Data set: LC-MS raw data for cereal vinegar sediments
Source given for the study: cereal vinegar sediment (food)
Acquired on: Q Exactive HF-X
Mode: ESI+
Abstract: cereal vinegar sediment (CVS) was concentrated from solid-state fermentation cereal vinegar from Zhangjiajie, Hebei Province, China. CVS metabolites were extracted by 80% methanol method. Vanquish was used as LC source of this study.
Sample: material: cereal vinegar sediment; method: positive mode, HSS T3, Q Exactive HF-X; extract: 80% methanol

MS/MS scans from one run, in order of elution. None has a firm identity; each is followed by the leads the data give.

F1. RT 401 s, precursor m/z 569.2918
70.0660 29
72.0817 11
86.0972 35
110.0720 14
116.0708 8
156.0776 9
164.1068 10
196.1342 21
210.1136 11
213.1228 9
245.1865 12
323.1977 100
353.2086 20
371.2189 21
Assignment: Losses from the precursor: C12H20O10 to 245.1865. Small ions: 110.0720 C5H8N3+, 86.0972 C5H12N+, 70.0660 C4H8N+.

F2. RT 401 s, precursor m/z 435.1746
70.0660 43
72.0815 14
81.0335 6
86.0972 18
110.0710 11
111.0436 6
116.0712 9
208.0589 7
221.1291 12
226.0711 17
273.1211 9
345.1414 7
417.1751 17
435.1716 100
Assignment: Small ions: 86.0972 C5H12N+, 72.0815 C4H10N+, 70.0660 C4H8N+.

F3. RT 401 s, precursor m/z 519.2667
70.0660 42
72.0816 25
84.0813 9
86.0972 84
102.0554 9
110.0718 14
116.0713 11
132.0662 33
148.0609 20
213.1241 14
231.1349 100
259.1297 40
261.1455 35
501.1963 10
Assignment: Small ions: 132.0662 C5H10NO3+, 86.0972 C5H12N+, 70.0660 C4H8N+.

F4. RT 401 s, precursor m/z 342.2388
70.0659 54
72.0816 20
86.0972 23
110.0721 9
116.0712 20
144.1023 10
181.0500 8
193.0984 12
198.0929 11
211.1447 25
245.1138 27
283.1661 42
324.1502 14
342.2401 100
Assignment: Losses from the precursor: C3H9N to 283.1661. Small ions: 116.0712 C5H10NO2+, 86.0972 C5H12N+, 70.0659 C4H8N+.

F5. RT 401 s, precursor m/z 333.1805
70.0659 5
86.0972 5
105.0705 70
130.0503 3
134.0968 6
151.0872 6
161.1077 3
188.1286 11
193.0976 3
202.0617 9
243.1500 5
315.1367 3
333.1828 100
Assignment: Ion formula probably C18H25N2O4+. (p = 0.52)

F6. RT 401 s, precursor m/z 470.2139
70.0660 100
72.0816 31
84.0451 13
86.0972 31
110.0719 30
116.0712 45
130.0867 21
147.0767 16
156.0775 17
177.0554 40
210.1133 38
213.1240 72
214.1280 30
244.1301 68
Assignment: Small ions: 116.0712 C5H10NO2+, 72.0816 C4H10N+, 70.0660 C4H8N+. Candidate ion formulas, none certain: C22H36N3O4S2+ (score 0.18, explains 95%).

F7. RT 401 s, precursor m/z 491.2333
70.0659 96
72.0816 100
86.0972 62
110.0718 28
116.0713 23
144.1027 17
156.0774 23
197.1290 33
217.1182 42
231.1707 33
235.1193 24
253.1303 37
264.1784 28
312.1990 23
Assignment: Small ions: 86.0972 C5H12N+, 72.0816 C4H10N+, 70.0659 C4H8N+.

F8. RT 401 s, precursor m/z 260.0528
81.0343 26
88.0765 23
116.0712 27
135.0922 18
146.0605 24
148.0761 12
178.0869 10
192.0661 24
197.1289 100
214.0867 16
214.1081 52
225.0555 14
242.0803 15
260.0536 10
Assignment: Ion formula C11H11NNaO5+; adduct and structure open. This ion alone may not settle the call. Some main peaks are unassigned, so the spectrum may be mixed.

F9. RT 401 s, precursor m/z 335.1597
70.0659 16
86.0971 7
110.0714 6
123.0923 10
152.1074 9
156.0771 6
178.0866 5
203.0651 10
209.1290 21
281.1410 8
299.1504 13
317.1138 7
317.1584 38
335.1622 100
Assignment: Ion formula probably C17H23N2O5+. This ion alone may not settle the call. (p = 0.82)

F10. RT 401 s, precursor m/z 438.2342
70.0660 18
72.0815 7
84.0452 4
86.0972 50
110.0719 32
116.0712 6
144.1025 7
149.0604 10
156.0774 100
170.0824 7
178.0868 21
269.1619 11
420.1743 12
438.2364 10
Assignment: Ion formula probably C20H32N5O6+. (p = 0.53)

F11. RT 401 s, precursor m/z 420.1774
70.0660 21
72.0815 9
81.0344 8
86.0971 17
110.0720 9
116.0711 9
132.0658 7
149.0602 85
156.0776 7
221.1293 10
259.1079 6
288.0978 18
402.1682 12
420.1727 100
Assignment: Losses from the precursor: H2O to 402.1682. Small ions: 116.0711 C5H10NO2+, 86.0971 C5H12N+, 70.0660 C4H8N+. Candidate ion formulas, none certain: C21H22N7O3+ (score 0.40, explains 100%); C20H26N3O7+ (score 0.10, explains 89%).

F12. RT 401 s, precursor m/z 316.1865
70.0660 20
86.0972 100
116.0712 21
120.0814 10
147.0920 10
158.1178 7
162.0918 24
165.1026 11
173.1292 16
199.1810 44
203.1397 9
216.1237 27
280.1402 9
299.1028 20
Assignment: Fragment formulas: 216.1237 C10H18NO4+, 199.1810 C11H23N2O+, 162.0918 C10H12NO+, 116.0712 C5H10NO2+, 86.0972 C5H12N+, 70.0660 C4H8N+. Likely formula C14H25N3O5 ([M+H]+, ion C14H26N3O5+). Class: Carboxylic acids and derivatives. (p = 0.87).
Chance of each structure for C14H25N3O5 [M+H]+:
- Leu-Ser-Pro, CC(C)CC(N)C(=O)NC(CO)C(=O)N1CCCC1C(=O)O 20%
- Ser-Leu-Pro, CC(C)CC(NC(=O)C(N)CO)C(=O)N1CCCC1C(=O)O 19%
- Ser-Ile-Pro, CCC(C)C(NC(=O)C(N)CO)C(=O)N1CCCC1C(=O)O 11%
- Ile-Ser-Pro, CCC(C)C(N)C(=O)NC(CO)C(=O)N1CCCC1C(=O)O 8%
- not listed 42%

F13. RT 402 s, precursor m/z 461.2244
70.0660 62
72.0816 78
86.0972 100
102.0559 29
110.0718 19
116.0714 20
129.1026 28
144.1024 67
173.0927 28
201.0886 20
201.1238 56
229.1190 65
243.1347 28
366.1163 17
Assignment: Small ions: 144.1024 C7H14NO2+, 86.0972 C5H12N+, 72.0816 C4H10N+. Candidate ion formulas, none certain: C19H33N4O9+ (score 0.10, explains 86%).

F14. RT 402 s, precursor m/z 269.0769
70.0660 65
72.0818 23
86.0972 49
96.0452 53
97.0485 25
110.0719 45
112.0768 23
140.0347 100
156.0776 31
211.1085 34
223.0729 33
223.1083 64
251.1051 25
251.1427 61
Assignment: Losses from the precursor: CH2O2 to 223.0729, C5H7NO3 to 140.0347. Main product ions: 140.0347 C6H6NO3+, 70.0660 C4H8N+. Ion formula probably C11H13N2O6+. (p = 0.60)

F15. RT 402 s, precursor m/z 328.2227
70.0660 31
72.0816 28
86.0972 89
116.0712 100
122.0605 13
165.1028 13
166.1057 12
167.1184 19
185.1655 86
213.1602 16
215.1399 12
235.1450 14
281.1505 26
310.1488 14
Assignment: Fragments: 116.0712 C5H10NO2+, 86.0972 C5H12N+. [M+H]+ of C16H29N3O4; a weak lead is Leu-Val-Pro, CC(C)CC(N)C(=O)NC(C(=O)N1CCCC1C(=O)O)C(C)C or something close to it. (p = 0.51).
Chance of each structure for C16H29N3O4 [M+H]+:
- Leu-Val-Pro, CC(C)CC(N)C(=O)NC(C(=O)N1CCCC1C(=O)O)C(C)C 6%
- Ile-Val-Pro, CCC(C)C(N)C(=O)NC(C(=O)N1CCCC1C(=O)O)C(C)C 6%
- not listed 88%

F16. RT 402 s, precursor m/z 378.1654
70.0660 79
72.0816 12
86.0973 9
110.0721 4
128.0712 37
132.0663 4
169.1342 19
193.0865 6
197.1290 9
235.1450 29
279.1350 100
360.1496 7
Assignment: Small ions: 169.1342 C9H17N2O+, 128.0712 C6H10NO2+, 70.0660 C4H8N+. Candidate ion formulas, none certain: C18H24N3O6+ (score 0.68, explains 91%). The first would be C18H23N3O6 as [M+H]+.

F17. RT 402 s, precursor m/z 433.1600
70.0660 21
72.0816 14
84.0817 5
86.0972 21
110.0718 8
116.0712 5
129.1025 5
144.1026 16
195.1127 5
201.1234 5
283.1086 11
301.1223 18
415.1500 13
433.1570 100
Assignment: Small ions: 144.1026 C7H14NO2+, 86.0972 C5H12N+, 70.0660 C4H8N+. Candidate ion formulas, none certain: C15H26N6O7P+ (score 0.17, explains 96%).

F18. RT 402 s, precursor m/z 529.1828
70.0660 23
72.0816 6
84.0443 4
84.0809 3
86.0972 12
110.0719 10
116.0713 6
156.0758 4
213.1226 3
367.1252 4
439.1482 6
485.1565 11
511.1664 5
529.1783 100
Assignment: Small ions: 110.0719 C5H8N3+, 86.0972 C5H12N+, 70.0660 C4H8N+.

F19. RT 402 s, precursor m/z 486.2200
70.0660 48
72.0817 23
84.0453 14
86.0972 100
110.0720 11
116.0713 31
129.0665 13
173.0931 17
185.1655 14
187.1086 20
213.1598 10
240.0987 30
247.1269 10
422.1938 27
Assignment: Small ions: 116.0713 C5H10NO2+, 86.0972 C5H12N+, 70.0660 C4H8N+.

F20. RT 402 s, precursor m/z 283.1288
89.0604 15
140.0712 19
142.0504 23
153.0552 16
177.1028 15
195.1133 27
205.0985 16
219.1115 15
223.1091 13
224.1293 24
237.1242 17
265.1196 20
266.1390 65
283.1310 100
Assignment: Losses from the precursor: H2O to 265.1196, CH2O2 to 237.1242, C2H4O2 to 223.1091. Ion formula probably C13H19N2O5+. (p = 0.84)

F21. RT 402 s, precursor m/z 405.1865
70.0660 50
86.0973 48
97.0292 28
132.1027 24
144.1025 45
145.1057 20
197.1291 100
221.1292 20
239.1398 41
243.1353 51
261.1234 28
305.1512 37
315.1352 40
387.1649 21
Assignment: Losses from the precursor: C6H10O5 to 243.1353. Small ions: 144.1025 C7H14NO2+, 86.0973 C5H12N+, 70.0660 C4H8N+. Candidate ion formulas, none certain: C17H29N2O9+ (score 0.40, explains 76%).

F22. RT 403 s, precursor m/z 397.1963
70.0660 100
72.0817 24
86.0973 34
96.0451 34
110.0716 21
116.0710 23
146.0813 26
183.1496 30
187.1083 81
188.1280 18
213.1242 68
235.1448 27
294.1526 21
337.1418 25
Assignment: Losses from the precursor: C6H10O5 to 235.1448. Small ions: 96.0451 C5H6NO+, 86.0973 C5H12N+, 70.0660 C4H8N+. Candidate ion formulas, none certain: C19H29N2O7+ (score 0.39, explains 72%).

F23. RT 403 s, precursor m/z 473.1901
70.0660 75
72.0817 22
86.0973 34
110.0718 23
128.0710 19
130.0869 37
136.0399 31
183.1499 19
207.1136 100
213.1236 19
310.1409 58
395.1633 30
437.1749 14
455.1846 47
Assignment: Small ions: 130.0869 C6H12NO2+, 86.0973 C5H12N+, 70.0660 C4H8N+.

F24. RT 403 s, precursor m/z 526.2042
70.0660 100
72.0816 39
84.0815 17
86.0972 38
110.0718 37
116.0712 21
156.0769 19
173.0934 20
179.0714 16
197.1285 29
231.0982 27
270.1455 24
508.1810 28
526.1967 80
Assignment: Small ions: 86.0972 C5H12N+, 72.0816 C4H10N+, 70.0660 C4H8N+.

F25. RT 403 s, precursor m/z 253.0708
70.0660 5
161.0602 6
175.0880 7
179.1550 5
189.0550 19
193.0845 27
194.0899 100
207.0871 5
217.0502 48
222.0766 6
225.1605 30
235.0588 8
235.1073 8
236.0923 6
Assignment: Losses from the precursor: 2 H2O to 217.0502, CH2O2 + H2O to 189.0550. Likely formula C12H12O6 ([M+H]+, ion C12H13O6+).

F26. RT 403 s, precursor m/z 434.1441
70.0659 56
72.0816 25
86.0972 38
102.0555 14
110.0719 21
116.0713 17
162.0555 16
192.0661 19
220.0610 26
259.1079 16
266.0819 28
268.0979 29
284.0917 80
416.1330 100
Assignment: Small ions: 86.0972 C5H12N+, 72.0816 C4H10N+, 70.0659 C4H8N+.

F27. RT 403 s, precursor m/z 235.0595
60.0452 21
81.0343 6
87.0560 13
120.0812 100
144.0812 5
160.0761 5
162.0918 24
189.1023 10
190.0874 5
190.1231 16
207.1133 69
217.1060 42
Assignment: Small ions: 87.0560 C3H7N2O+, 81.0343 C5H5O+, 60.0452 C2H6NO+.

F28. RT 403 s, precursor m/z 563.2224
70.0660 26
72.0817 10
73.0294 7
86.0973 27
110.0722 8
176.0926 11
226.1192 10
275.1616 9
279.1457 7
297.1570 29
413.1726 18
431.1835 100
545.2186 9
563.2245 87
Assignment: Losses from the precursor: C5H8O4 to 431.1835. Small ions: 110.0722 C5H8N3+, 86.0973 C5H12N+, 70.0660 C4H8N+.

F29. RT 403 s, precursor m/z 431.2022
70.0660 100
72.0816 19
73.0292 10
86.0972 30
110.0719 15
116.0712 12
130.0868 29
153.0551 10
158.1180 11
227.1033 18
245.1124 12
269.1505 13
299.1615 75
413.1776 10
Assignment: Losses from the precursor: C5H8O4 to 299.1615, C6H10O5 to 269.1505. Candidate ion formulas, none certain: C19H31N2O9+ (score 0.54, explains 84%). Under C19H31N2O9+: fragments: 299.1615 C14H23N2O5+, 130.0868 C6H12NO2+, 86.0972 C5H12N+, 70.0660 C4H8N+.
